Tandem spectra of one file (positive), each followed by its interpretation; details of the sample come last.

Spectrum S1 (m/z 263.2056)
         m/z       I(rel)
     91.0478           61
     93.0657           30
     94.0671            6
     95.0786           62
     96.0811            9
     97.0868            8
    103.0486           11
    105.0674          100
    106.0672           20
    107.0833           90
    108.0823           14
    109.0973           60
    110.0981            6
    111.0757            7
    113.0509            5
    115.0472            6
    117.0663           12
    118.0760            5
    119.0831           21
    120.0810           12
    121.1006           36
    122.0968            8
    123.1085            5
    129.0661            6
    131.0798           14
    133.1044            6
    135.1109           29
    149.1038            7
Low-mass fragments fit 131.0798 C5H11N2O2+, 103.0486 C3H7N2O2+. No formula scored well. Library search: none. tR 1141 s.

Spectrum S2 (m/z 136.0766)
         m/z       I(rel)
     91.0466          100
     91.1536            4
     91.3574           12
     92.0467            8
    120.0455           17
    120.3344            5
Best ion formula, uncertain: C8H10NO+. Some main peaks are unassigned, so the spectrum may be mixed. tR 1119 s.

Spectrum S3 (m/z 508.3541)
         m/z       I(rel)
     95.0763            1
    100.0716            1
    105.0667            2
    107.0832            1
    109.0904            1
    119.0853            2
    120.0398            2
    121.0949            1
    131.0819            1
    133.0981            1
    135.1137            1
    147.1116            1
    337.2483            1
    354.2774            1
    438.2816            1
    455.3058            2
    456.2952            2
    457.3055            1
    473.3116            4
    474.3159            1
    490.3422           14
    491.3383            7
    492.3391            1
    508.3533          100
Precursor loses H2O to 490.3422, H2O + NH3 to 473.3116. No formula scored well. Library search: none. tR 1108 s.

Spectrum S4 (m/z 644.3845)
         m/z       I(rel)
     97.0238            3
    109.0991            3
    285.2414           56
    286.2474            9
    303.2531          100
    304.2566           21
Best ion formula, uncertain: C29H58NO14+. tR 1135 s.
Assigned peaks: 285.2414 C17H33O3+; 303.2531 C17H35O4+

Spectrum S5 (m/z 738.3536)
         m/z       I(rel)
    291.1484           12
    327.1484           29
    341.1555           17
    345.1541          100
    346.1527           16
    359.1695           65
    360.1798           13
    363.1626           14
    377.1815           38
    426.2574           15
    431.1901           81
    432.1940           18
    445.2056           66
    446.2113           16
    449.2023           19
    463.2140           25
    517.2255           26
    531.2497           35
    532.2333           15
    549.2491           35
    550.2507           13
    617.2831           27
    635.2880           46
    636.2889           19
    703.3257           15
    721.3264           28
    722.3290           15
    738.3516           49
Precursor loses NH3 to 721.3264. Formula candidates: C33H56NO17+, score 0.49; C40H52NO12+, score 0.25; C46H48N3O6+, score 0.09. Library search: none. tR 1141 s.

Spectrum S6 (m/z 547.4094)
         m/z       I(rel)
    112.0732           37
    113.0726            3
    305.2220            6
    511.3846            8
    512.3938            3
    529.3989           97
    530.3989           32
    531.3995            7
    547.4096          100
Precursor loses H2O to 529.3989. Formula candidates: C27H55N4O7+, score 0.08. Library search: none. tR 1125 s.

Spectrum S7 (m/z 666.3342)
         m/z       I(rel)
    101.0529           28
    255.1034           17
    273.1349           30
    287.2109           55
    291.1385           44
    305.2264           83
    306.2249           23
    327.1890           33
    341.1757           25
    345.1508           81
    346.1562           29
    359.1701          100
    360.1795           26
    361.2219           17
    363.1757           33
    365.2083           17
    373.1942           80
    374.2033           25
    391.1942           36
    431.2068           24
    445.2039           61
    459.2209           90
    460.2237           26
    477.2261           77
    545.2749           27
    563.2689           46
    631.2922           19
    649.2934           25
Precursor loses H2O + NH3 to 631.2922. Formula candidates: C30H52NO15+, score 0.26. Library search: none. tR 1132 s.

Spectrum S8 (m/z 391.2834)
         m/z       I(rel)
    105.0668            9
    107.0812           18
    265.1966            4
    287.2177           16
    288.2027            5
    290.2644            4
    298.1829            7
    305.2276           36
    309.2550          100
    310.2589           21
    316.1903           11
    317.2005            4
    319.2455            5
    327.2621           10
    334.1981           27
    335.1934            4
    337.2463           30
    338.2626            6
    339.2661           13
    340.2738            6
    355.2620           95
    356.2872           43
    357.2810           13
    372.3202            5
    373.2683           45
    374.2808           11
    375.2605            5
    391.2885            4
C24H39O4+; most likely C24H38O4 as [M+H]+. No structure assigned. Class: Steroids and steroid derivatives. tR 1124 s.
Assigned peaks: 305.2276 C23H29+; 309.2550 C23H33+; 319.2455 C24H31+; 355.2620 C24H35O2+; 391.2885 precursor
Possible structures for C24H38O4 [M+H]+ (probability): 12-Ketolithocholic acid, CC(CCC(=O)O)C1CCC2C3CCC4CC(O)CCC4(C)C3CC(=O)C12C (0.11); 3beta-Hydroxy-11-oxo-5beta-cholan-24-oic Acid, CC(CCC(=O)O)C1CCC2C3CCC4CC(O)CCC4(C)C3C(=O)CC12C (0.08); something else (0.81)

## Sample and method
Organisms in the study include: Salinispora, Pseudomonas stutzeri, Pseudomonas plecoglossicida, Bacillus velezensis
MS platform: micrOTOF-Q II
Preparation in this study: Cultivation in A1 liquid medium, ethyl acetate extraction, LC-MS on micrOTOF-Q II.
Medium: A1 liquid medium
Material: culture extract
Extract: ethyl acetate
Dataset: Dataset Creation from GNPS Molcular Networking - LOTE03
Tags: Marine, Bacteria
Accession: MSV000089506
